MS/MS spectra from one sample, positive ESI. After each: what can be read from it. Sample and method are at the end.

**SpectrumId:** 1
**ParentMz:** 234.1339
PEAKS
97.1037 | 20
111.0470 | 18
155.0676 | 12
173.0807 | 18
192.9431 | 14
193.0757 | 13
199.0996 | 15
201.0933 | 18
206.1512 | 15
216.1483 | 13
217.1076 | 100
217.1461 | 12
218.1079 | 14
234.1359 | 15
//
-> The ion is C10H20NO5+. Elutes at 5.1 min.

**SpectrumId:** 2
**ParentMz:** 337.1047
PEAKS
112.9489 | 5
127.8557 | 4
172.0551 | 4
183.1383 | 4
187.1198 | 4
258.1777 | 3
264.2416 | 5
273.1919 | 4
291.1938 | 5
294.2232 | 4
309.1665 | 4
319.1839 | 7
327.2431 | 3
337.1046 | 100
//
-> The ion is C18H18NaO5+. This ion alone may not settle the call. Elutes at 5.6 min.

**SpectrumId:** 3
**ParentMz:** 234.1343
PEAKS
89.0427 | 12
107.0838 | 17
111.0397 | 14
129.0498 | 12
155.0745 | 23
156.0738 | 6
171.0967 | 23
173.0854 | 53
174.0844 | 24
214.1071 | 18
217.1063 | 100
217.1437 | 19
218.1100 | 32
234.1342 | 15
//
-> The ion is C10H20NO5+. This scan alone may not settle the call. Much of the strong signal is not assigned to this ion. Elutes at 5.2 min.

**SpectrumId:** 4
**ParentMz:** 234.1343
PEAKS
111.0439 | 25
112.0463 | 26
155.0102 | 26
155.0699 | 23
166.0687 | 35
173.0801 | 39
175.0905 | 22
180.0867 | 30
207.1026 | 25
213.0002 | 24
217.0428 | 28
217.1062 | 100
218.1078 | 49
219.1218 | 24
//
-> Best ion formula, uncertain: C10H20NO5+. Elutes at 5.2 min.

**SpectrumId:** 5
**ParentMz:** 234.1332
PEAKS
82.0731 | 32
132.0663 | 25 (C5H10NO3+)
155.0746 | 33
157.0763 | 18
173.0802 | 75 (C8H13O4+)
173.1049 | 38
199.1612 | 26
207.0626 | 27
211.1041 | 30
216.0488 | 14
217.1078 | 100 (C10H17O5+)
218.1109 | 27
234.1312 | 18 (C10H20NO5+ (precursor))
//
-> The ion is C10H20NO5+. This scan alone may not settle the call. Confidence 0.97. Elutes at 5.0 min.
Ranked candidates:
  10% Hopantenic acid, CC(C)(CO)C(O)C(=O)NCCCC(=O)O as [M+H]+
  6% Lactone G (AA-DEG), O=C1CCCCC(=O)OCCOCCO1 as [M+NH4]+
  84% not listed

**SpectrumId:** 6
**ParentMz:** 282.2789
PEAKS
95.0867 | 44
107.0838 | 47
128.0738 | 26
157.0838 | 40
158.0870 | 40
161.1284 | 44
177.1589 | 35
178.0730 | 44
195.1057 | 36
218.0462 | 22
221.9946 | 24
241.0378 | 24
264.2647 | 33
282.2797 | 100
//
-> The ion is C18H36NO+. This scan alone may not settle the call. Much of the strong signal is not assigned to this ion. Elutes at 5.7 min.

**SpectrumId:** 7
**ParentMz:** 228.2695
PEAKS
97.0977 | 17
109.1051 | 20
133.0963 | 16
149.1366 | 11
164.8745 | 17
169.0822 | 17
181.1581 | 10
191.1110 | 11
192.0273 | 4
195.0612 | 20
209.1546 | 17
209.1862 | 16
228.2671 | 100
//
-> Best ion formula, uncertain: C15H34N+. This scan alone may not settle the call. Much of the strong signal is not assigned to this ion. Elutes at 5.3 min.

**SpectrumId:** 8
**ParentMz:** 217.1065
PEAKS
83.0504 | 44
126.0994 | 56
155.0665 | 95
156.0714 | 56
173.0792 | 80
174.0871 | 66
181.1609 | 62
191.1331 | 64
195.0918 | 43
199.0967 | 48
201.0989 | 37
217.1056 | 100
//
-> Best ion formula, uncertain: C10H17O5+. The call may need more than this one scan. Elutes at 5.3 min.

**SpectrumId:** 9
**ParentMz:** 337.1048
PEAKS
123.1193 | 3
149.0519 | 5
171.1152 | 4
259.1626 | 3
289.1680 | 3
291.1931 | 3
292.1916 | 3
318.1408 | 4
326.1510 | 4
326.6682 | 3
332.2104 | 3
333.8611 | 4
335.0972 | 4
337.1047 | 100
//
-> The ion is C18H18NaO5+. This ion alone may not settle the call. Elutes at 5.6 min.

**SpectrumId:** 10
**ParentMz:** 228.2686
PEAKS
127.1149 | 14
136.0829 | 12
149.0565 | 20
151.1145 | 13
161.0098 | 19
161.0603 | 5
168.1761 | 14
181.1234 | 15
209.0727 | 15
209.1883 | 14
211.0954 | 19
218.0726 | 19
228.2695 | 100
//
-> Best ion formula, uncertain: C15H34N+. This scan alone may not settle the call. Much of the strong signal is not assigned to this ion. Elutes at 5.2 min.

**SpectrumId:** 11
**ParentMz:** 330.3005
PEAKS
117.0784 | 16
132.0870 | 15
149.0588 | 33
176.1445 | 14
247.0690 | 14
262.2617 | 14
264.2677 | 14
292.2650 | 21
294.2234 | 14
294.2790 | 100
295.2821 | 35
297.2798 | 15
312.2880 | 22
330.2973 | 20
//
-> The ion is C19H40NO3+. Much of the strong signal is not assigned to this ion. Elutes at 5.3 min.

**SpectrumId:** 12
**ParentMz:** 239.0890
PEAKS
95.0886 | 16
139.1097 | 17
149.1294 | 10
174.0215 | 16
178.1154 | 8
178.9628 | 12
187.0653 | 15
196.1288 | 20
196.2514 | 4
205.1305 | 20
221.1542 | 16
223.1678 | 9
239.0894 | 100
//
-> Best ion formula, uncertain: C10H16NaO5+. This ion alone may not settle the call. Elutes at 5.4 min.

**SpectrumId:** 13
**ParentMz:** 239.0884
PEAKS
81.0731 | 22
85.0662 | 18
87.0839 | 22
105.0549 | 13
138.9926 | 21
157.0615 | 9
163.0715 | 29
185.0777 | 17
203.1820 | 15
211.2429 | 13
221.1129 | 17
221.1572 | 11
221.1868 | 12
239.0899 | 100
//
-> The ion is C10H16NaO5+. This ion alone may not settle the call. Elutes at 5.1 min.

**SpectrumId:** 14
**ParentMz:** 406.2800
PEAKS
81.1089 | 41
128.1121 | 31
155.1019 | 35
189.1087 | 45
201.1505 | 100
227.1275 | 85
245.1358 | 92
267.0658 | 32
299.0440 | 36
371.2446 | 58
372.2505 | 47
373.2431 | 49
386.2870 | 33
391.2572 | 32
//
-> The ion is C20H40NO7+. This scan alone may not settle the call. Much of the strong signal is not assigned to this ion. Elutes at 5.7 min.

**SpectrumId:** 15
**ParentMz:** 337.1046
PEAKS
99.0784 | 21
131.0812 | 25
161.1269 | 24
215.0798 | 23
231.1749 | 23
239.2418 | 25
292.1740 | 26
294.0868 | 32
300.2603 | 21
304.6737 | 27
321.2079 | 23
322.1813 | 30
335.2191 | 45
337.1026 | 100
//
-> The ion is C18H18NaO5+. This ion alone may not settle the call. Much of the strong signal is not assigned to this ion. Elutes at 5.7 min.

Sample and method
Sample origin: Homo sapiens
MS platform: maXis
Extract: ethanol-water (1:1)
Material: skin swab
Clinical group: psoriasis
Method: C18 reverse phase, ESI positive, maXis
Dataset: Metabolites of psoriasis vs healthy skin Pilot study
